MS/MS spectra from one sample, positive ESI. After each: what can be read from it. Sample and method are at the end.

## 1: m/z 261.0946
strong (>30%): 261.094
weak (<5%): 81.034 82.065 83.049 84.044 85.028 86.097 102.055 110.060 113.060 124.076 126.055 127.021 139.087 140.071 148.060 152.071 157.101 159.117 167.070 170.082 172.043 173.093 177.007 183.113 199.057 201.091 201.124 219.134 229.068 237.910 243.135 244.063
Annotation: By mass alone: 152.071 C8H10NO2+, 140.071 C7H10NO2+, 139.087 C7H11N2O+, 124.076 C7H10NO+, 110.060 C6H8NO+, 86.097 C5H12N+, 83.049 C5H7O+, 81.034 C5H5O+. Commonly read as 86.097 (leucine or isoleucine immonium), though other structures fit. No formula scored well. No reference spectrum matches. Observed at 1.0 min.

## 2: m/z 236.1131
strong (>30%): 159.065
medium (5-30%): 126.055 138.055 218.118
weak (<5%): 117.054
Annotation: By mass alone: 159.065 C7H11O4+. No formula scored well. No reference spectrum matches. Observed at 0.7 min.

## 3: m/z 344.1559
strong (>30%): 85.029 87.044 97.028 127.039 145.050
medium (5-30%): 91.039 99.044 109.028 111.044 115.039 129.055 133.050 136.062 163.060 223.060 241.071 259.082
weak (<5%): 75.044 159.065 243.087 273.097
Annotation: By mass alone: 163.060 C6H11O5+, 133.050 C5H9O4+, 127.039 C6H7O3+, 115.039 C5H7O3+, 109.028 C6H5O2+, 97.028 C5H5O2+, 87.044 C4H7O2+, 85.029 C4H5O2+. Commonly read as 163.060 (hexose oxonium), though other structures fit. No formula scored well. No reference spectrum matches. Observed at 0.8 min.

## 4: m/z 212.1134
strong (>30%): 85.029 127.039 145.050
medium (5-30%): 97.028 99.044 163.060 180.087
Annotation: No formula scored well. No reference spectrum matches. Observed at 0.8 min.

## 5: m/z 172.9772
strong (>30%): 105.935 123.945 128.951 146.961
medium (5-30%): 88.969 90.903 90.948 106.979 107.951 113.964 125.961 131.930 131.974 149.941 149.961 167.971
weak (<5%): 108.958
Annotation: Reads as inorganic or metal-containing ion. Observed at 0.8 min.

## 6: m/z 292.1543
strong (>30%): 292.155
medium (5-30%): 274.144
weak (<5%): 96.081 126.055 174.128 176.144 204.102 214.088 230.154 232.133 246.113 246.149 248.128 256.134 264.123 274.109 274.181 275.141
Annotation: By mass alone: 126.055 C6H8NO2+, 96.081 C6H10N+. No formula scored well. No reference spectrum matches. Observed at 0.7 min.

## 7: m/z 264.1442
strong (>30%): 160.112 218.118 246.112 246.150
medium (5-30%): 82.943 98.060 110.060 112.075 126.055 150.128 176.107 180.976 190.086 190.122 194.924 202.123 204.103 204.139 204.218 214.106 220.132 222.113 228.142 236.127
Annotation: By mass alone: 112.075 C6H10NO+, 98.060 C5H8NO+. No formula scored well. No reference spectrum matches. Observed at 0.7 min.

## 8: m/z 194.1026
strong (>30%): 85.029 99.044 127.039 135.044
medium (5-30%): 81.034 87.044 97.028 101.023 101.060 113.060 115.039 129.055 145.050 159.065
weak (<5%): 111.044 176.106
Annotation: By mass alone: 101.060 C5H9O2+, 87.044 C4H7O2+. No formula scored well. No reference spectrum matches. Observed at 0.9 min.

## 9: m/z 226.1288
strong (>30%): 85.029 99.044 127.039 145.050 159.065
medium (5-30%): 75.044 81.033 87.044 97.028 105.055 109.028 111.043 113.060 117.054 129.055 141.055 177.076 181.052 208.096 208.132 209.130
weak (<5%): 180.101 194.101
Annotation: By mass alone: 105.055 C4H9O3+, 75.044 C3H7O2+. No formula scored well. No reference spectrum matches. Observed at 0.9 min.

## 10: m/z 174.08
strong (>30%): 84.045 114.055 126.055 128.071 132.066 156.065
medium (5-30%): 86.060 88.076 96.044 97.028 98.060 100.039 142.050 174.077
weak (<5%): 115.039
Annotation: No formula scored well. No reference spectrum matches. Observed at 0.9 min.

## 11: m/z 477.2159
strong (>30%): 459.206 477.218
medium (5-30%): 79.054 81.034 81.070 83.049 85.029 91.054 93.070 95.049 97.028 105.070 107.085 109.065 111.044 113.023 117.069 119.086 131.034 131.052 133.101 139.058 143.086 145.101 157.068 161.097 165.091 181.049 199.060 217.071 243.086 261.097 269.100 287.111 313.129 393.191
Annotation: By mass alone: 165.091 C10H13O2+, 145.101 C11H13+, 131.034 C5H7O4+, 107.085 C8H11+, 105.070 C8H9+, 97.028 C5H5O2+, 85.029 C4H5O2+, 83.049 C5H7O+. No formula scored well. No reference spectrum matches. Observed at 1.0 min.

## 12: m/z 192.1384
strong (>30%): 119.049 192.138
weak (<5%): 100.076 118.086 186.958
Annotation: By mass alone: 100.076 C5H10NO+. No formula scored well. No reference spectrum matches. Observed at 0.7 min.

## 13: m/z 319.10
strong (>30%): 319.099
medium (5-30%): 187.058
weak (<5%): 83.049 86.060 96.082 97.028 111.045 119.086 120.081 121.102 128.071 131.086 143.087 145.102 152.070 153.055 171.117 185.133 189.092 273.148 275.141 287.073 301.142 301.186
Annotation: By mass alone: 171.117 C13H15+, 152.070 C8H10NO2+, 131.086 C10H11+, 128.071 C6H10NO2+, 121.102 C9H13+, 119.086 C9H11+, 97.028 C5H5O2+, 86.060 C4H8NO+. No formula scored well. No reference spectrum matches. Observed at 0.9 min.

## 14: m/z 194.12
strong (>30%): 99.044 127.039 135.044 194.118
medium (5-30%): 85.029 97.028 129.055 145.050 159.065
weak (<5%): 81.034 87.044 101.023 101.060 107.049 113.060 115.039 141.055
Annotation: No formula scored well. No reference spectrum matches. Observed at 0.9 min.

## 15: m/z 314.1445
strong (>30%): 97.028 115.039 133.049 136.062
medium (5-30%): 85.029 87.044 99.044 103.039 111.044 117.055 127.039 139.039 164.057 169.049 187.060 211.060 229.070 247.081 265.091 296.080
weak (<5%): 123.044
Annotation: By mass alone: 136.062 C5H6N5+, 133.049 C5H9O4+, 117.055 C5H9O3+, 111.044 C6H7O2+, 99.044 C5H7O2+, 97.028 C5H5O2+, 87.044 C4H7O2+, 85.029 C4H5O2+. Commonly read as 136.062 (protonated adenine), though other structures fit. No formula scored well. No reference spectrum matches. Observed at 0.9 min.

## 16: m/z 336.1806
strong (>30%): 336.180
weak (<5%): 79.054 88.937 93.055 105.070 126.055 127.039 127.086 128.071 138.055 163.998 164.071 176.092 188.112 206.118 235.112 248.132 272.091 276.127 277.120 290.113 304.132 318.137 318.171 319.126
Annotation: By mass alone: 138.055 C7H8NO2+, 128.071 C6H10NO2+, 127.039 C6H7O3+, 126.055 C6H8NO2+, 105.070 C8H9+, 93.055 C3H9O3+. No formula scored well. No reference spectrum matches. Observed at 0.7 min.

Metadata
Source given for the study: environmental samples
MS platform: Q Exactive
Material: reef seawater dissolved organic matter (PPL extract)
Extract: solid-phase extraction (PPL)
Setting: coral reef, Moorea
Study: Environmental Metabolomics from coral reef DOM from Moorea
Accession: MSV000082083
